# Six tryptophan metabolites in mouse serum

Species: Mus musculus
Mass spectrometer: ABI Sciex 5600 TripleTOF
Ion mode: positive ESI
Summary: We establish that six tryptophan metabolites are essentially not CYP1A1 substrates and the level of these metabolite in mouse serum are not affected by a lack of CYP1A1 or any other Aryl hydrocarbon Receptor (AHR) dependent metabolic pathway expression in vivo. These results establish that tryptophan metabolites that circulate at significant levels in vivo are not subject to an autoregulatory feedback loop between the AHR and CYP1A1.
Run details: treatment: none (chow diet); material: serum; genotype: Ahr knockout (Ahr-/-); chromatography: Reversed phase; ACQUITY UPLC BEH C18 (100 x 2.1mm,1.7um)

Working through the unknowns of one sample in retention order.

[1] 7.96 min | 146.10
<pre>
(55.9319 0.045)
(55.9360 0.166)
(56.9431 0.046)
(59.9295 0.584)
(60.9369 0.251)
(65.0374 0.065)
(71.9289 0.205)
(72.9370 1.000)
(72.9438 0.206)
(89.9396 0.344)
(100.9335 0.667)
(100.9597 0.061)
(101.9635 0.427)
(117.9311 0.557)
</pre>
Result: Reads as inorganic or metal-containing ion. Confidence 0.80.

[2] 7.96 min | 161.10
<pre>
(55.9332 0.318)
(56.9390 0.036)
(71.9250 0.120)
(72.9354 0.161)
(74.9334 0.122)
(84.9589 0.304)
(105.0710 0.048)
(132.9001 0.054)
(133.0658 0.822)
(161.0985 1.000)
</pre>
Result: Reads as inorganic or metal-containing ion. A better scan would help confirm this. Confidence 0.78.

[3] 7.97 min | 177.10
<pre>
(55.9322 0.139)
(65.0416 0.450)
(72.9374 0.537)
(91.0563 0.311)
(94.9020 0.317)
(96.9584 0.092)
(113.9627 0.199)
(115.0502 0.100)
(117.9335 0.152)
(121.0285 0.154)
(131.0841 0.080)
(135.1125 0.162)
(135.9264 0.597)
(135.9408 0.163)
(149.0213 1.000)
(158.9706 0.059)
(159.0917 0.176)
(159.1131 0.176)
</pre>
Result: Reads as inorganic or metal-containing ion. A better scan would help confirm this. Confidence 0.78.

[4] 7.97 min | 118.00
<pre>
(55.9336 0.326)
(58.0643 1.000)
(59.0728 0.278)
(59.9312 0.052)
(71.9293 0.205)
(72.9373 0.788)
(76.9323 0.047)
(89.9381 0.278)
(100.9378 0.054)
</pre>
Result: Reads as inorganic or metal-containing ion. Confidence 0.80.

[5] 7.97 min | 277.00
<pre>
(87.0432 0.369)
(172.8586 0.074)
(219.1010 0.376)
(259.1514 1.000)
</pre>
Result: Reads as inorganic or metal-containing ion. A better scan would help confirm this. Confidence 0.78.

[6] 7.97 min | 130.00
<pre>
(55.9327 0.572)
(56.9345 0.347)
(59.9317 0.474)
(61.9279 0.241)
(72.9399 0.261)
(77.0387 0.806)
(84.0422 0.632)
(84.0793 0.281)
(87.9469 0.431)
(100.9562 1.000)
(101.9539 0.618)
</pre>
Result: Reads as inorganic or metal-containing ion. Confidence 0.80.

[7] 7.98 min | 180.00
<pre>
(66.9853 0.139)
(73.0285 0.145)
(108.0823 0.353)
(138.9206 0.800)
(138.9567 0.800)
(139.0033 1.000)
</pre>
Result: Reads as inorganic or metal-containing ion. A better scan would help confirm this. Confidence 0.78.

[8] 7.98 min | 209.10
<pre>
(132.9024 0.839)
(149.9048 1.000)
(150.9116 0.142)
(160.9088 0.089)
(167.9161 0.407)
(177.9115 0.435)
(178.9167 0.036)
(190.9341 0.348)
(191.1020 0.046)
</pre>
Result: Reads as inorganic or metal-containing ion. Confidence 0.80.

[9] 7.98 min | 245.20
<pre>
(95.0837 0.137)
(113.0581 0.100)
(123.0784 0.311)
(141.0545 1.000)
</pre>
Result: Reads as inorganic or metal-containing ion. A better scan would help confirm this. Confidence 0.78.

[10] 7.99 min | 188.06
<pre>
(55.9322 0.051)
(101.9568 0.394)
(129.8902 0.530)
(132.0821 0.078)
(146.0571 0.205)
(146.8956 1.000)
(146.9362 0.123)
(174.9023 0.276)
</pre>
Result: Reads as inorganic or metal-containing ion. Confidence 0.80.

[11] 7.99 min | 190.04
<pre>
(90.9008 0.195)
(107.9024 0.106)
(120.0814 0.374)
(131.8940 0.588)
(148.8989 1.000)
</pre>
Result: Reads as inorganic or metal-containing ion. A better scan would help confirm this. Confidence 0.78.

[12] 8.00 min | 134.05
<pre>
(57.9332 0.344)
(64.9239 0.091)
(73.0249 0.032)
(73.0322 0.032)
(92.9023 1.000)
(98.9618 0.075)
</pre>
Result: Reads as inorganic or metal-containing ion. Confidence 0.80.

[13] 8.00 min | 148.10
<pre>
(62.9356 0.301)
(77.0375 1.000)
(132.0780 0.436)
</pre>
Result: Reads as inorganic or metal-containing ion. A better scan would help confirm this. Confidence 0.78.

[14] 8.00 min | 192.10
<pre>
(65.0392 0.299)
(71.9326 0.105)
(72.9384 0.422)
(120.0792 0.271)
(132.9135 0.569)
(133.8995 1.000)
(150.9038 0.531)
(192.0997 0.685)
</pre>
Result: Reads as inorganic or metal-containing ion. A better scan would help confirm this. Confidence 0.78. The spectrum may be mixed.

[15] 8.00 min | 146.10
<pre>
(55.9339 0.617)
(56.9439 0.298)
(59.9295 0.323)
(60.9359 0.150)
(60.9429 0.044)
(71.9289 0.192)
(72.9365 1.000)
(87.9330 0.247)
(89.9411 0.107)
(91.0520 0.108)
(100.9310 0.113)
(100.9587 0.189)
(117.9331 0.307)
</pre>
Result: Reads as inorganic or metal-containing ion. Confidence 0.80.
